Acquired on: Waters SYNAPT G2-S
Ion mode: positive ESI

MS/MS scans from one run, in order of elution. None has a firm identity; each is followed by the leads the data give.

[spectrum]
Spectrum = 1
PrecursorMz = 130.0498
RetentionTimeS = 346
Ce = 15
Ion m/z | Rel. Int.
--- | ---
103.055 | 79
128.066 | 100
Tentative composition C5H8NO3+. A better scan would help confirm this. Much of the strong signal is not assigned to this ion.

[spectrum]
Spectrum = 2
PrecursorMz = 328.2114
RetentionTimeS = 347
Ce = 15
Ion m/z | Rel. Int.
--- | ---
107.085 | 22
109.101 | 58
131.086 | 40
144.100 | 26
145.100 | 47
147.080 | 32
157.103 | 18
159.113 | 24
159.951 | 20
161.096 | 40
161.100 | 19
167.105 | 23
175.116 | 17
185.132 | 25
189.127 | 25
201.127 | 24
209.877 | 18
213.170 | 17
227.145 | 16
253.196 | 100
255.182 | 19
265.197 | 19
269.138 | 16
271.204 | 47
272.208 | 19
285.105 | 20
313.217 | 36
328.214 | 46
Tentative composition C17H30NO5+. This ion alone may not settle the call. Much of the strong signal is not assigned to this ion.

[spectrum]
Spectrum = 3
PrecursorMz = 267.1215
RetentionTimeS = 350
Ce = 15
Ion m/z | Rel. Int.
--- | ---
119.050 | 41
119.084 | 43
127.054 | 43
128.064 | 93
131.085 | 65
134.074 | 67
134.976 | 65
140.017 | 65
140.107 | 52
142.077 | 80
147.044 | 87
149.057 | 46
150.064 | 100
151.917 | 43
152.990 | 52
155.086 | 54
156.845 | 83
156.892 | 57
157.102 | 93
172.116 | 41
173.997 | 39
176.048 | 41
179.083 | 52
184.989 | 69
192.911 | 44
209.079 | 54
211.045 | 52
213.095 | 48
Tentative composition C14H19O5+. A better scan would help confirm this. Much of the strong signal is not assigned to this ion.

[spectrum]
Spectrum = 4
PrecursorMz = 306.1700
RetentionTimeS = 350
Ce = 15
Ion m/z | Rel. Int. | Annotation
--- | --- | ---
105.069 | 11 | C8H9+
107.051 | 9 | 
107.085 | 55 | C8H11+
108.079 | 9 | 
121.064 | 11 | C8H9O+
121.102 | 100 | C9H13+
126.973 | 7 | 
129.067 | 9 | 
129.922 | 8 | 
130.033 | 8 | 
131.074 | 10 | 
131.082 | 14 | 
133.066 | 9 | C9H9O+
138.097 | 8 | 
139.091 | 7 | 
144.078 | 6 | 
144.083 | 8 | 
146.028 | 8 | 
149.095 | 19 | C10H13O+
150.089 | 7 | 
172.121 | 7 | 
179.038 | 7 | 
199.002 | 7 | 
217.090 | 8 | 
227.879 | 14 | 
250.897 | 9 | 
251.127 | 13 | C14H19O4+ loss of C3H5N
290.343 | 9 | 
Tentative composition C17H24NO4+.

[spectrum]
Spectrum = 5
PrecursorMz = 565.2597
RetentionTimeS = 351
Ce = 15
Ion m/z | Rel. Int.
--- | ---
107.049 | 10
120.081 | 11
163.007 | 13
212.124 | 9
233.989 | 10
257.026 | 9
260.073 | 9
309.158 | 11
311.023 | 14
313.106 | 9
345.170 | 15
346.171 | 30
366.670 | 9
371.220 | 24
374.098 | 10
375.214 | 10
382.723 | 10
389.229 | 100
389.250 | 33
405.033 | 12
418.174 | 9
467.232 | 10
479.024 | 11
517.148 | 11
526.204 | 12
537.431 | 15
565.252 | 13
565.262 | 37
Losses from the precursor: C6H8O6 to 389.229. Low-mass fragments fit 120.081 C8H10N+. Formula: undetermined. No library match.

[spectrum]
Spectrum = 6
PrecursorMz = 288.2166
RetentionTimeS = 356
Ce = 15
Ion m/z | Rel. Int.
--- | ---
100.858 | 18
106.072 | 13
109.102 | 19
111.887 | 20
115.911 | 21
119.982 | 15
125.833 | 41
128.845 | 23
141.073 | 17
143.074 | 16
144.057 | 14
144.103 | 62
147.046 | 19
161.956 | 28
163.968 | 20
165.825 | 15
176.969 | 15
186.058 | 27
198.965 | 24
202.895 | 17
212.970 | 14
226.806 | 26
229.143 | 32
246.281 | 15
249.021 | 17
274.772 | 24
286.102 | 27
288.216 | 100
Tentative composition C15H30NO4+. Much of the strong signal is not assigned to this ion.

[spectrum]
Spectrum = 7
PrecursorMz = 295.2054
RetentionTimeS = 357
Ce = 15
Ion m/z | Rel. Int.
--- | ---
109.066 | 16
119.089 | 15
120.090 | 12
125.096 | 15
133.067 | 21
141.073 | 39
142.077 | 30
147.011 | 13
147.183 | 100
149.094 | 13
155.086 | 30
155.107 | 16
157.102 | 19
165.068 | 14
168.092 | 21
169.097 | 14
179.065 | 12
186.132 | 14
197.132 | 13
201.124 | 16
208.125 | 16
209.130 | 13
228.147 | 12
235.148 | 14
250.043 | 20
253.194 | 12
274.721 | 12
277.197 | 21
Losses from the precursor: H2O to 277.197, C2H2O to 253.194. Low-mass fragments fit 157.102 C12H13+, 155.086 C12H11+, 109.066 C7H9O+. Formula: undetermined. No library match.

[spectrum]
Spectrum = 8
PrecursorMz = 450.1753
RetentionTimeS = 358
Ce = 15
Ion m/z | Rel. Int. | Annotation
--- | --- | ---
115.055 | 16 | C9H7+
123.045 | 14 | C7H7O2+
137.058 | 27 | 
138.064 | 11 | 
143.049 | 14 | C10H7O+
145.037 | 13 | 
147.046 | 9 | 
151.103 | 18 | 
152.107 | 10 | C9H14NO+
160.048 | 10 | 
161.061 | 13 | C10H9O2+
173.096 | 10 | C12H13O+
189.054 | 99 | C11H9O3+
203.070 | 60 | C12H11O3+
238.071 | 13 | C11H12NO5+
273.105 | 10 | 
274.142 | 100 | C16H20NO3+
275.124 | 13 | 
275.147 | 46 | 
276.128 | 9 | 
277.141 | 27 | 
277.179 | 31 | C17H25O3+
297.991 | 19 | 
313.018 | 24 | 
353.110 | 10 | 
380.201 | 11 | 
400.407 | 14 | 
450.175 | 20 | C22H28NO9+ precursor
Tentative composition C22H28NO9+.
Possible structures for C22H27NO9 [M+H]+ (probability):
  O=C(O)C1OC(Oc2cc(C=CC=CC(=O)N3CCCCC3)ccc2O)C(O)C(O)C1O, p=0.14
  not listed, p=0.86

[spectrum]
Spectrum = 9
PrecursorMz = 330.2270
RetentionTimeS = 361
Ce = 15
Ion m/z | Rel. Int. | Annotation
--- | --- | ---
107.085 | 4 | 
109.101 | 100 | C8H13+
110.104 | 11 | 
127.112 | 21 | C8H15O+
129.071 | 3 | 
132.876 | 5 | 
133.102 | 3 | 
137.060 | 7 | C8H9O2+
144.103 | 13 | C7H14NO2+
145.065 | 3 | 
147.044 | 3 | 
159.079 | 2 | 
161.060 | 3 | 
162.010 | 4 | 
168.897 | 4 | 
183.081 | 4 | 
185.097 | 3 | 
193.099 | 3 | 
196.900 | 3 | 
198.881 | 6 | 
222.771 | 3 | 
233.096 | 5 | 
234.100 | 4 | 
237.126 | 3 | 
238.128 | 4 | 
271.886 | 3 | 
293.150 | 4 | 
330.227 | 68 | C17H32NO5+ precursor
Tentative composition C17H32NO5+.

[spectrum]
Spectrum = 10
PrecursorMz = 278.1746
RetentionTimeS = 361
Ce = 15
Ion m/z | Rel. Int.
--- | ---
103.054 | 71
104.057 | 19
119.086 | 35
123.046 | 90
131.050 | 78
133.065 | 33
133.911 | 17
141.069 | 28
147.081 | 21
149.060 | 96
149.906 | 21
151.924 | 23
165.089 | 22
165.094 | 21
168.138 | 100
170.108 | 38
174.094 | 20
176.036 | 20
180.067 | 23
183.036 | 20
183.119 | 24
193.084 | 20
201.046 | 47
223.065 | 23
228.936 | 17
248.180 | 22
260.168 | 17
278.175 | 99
Ion formula C16H24NO3+; adduct and structure open.

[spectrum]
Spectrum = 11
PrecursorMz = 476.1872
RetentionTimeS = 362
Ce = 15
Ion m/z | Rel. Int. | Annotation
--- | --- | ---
110.978 | 16 | 
113.022 | 13 | 
115.054 | 20 | C9H7+
117.062 | 19 | 
135.045 | 21 | C8H7O2+
143.048 | 15 | 
149.097 | 16 | C10H13O+
159.044 | 19 | C10H7O2+
171.041 | 20 | C9H8NaO2+
171.047 | 29 | 
178.022 | 14 | 
185.097 | 14 | C13H13O+
201.055 | 82 | C12H9O3+
202.994 | 17 | 
216.074 | 11 | 
230.926 | 18 | 
231.078 | 14 | 
244.157 | 13 | 
267.066 | 11 | 
300.157 | 100 | C16H23NNaO3+
301.142 | 52 | 
301.161 | 24 | 
302.141 | 42 | C17H20NO4+
303.147 | 11 | 
368.093 | 14 | C14H19NNaO9+
398.079 | 18 | 
409.169 | 18 | 
460.262 | 16 | 
Likely formula C22H31NO9 ([M+Na]+, ion C22H31NNaO9+). This ion alone may not settle the call.

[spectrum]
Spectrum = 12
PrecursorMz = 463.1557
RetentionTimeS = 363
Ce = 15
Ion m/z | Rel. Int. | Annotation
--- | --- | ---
107.086 | 25 | C8H11+
124.042 | 35 | 
124.110 | 34 | 
143.051 | 46 | 
155.088 | 38 | 
169.099 | 37 | 
171.123 | 51 | 
199.148 | 28 | C15H19+
201.053 | 60 | 
203.073 | 26 | 
205.122 | 28 | C13H17O2+
209.129 | 25 | 
211.147 | 44 | 
215.138 | 31 | 
217.159 | 27 | C15H21O+
225.163 | 35 | 
248.119 | 26 | 
273.085 | 41 | 
277.003 | 35 | 
287.123 | 58 | C15H20NaO4+
289.130 | 31 | C13H21O7+
291.152 | 27 | 
291.160 | 100 | C17H23O4+
299.096 | 25 | C10H19O10+
317.172 | 70 | C17H26NaO4+
326.254 | 29 | 
362.197 | 38 | 
429.218 | 28 | 
Likely formula C21H28O10 ([M+Na]+, ion C21H28NaO10+). A better scan would help confirm this.
Possible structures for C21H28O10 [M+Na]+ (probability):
  gamma-CEHC glucuronide, Cc1c(OC2OC(C(=O)O)C(O)C(O)C2O)cc2c(c1C)OC(C)(CCC(=O)O)CC2, p=0.40
  not listed, p=0.60

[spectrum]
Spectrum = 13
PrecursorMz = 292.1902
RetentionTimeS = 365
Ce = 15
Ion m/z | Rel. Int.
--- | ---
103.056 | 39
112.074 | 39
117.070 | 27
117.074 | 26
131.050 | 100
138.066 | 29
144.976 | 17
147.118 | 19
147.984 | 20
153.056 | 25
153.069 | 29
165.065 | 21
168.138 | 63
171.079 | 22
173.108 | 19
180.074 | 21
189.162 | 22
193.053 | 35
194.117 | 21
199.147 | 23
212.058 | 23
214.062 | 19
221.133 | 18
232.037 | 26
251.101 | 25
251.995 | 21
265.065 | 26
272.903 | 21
Tentative composition C17H26NO3+. Much of the strong signal is not assigned to this ion.

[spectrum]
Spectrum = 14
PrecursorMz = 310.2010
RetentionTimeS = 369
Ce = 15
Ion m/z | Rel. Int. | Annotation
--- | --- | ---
103.039 | 8 | C4H7O3+
103.054 | 3 | C8H7+
105.070 | 53 | C8H9+
106.074 | 5 | 
107.049 | 5 | C7H7O+
107.086 | 14 | C8H11+
111.046 | 3 | 
115.056 | 2 | 
116.061 | 3 | 
117.068 | 2 | 
119.086 | 3 | C9H11+
121.065 | 2 | 
121.101 | 33 | C9H13+
123.117 | 4 | C9H15+
129.070 | 5 | C10H9+
129.079 | 10 | 
131.085 | 37 | C10H11+
132.089 | 6 | 
144.102 | 60 | C7H14NO2+
145.105 | 6 | 
149.096 | 15 | C10H13O+
150.099 | 2 | 
157.049 | 8 | C7H9O4+
167.108 | 3 | 
251.127 | 12 | C14H19O4+ loss of C3H9N
251.134 | 3 | 
252.132 | 2 | 
310.201 | 100 | C17H28NO4+ precursor
Tentatively the lipid CAR 10:3 (C17H27NO4, [M+H]+).

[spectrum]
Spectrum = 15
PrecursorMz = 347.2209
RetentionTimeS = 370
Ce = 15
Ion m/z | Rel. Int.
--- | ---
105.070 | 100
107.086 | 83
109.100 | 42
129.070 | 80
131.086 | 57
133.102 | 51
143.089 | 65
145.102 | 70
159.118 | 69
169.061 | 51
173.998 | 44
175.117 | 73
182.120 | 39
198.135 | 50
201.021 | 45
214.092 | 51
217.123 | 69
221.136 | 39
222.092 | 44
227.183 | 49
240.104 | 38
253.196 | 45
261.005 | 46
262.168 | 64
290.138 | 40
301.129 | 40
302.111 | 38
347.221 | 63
Tentative composition C21H31O4+. Much of the strong signal is not assigned to this ion.

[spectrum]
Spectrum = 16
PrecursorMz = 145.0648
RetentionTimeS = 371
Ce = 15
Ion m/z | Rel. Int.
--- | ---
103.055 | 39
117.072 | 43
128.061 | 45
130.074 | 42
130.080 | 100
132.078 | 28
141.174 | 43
Likely formula C10H8O ([M+H]+, ion C10H9O+).

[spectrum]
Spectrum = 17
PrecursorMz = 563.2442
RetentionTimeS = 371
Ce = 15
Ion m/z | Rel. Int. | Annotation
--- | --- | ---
172.041 | 9 | 
254.114 | 16 | 
290.206 | 9 | 
301.075 | 10 | C9H17O11+
309.199 | 16 | 
326.099 | 13 | 
343.088 | 14 | 
345.094 | 12 | C16H18NaO7+
351.121 | 10 | 
359.074 | 76 | C16H16NaO8+
359.083 | 12 | 
360.084 | 18 | 
362.092 | 9 | 
371.152 | 9 | C14H27O11+
373.090 | 16 | C17H18NaO8+
388.215 | 13 | 
389.120 | 100 | C18H22NaO8+
389.128 | 31 | 
389.219 | 12 | C19H33O8+
389.230 | 77 | 
390.134 | 15 | 
390.232 | 24 | 
399.443 | 9 | 
401.083 | 13 | 
431.090 | 9 | 
461.154 | 11 | 
505.139 | 10 | 
512.291 | 10 | 
Likely formula C27H40O11 ([M+Na]+, ion C27H40NaO11+). A better scan would help confirm this.
Possible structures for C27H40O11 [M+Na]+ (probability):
  Tetrahydroaldosterone-3-glucuronide, CC12CCC(OC3OC(C(=O)O)C(O)C(O)C3O)CC1CCC1C2C2CC3(C(O)O2)C(C(=O)CO)CCC13, p=0.15
  CC12CCC(O)CC1CCC1C2C(=O)CC2(C)C1CCC2(O)C(=O)COC1OC(C(=O)O)C(O)C(O)C1O, p=0.11
  not listed, p=0.74

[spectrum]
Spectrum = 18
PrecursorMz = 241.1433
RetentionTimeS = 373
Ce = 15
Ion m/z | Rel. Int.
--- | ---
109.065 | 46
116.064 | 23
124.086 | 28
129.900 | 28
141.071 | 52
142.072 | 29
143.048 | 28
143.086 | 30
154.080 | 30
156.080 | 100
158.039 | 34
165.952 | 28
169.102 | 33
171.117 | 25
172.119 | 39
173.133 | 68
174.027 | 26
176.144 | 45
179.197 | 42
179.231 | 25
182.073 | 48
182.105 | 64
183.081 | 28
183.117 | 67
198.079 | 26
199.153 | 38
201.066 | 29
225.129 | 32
Low-mass fragments fit 173.133 C13H17+. Tentative formulas, best first: C14H17N4+ (score 0.10, explains 45%). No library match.

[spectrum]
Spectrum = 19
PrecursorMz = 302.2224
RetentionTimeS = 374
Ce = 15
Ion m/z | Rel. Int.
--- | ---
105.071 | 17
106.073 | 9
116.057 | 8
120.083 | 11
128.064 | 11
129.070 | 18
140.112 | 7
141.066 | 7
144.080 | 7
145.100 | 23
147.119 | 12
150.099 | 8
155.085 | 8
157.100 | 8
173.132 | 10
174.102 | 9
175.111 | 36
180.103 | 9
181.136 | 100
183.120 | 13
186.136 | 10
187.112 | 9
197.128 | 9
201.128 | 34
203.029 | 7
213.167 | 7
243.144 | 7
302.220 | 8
Low-mass fragments fit 129.070 C10H9+, 105.071 C8H9+. Formula: undetermined. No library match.
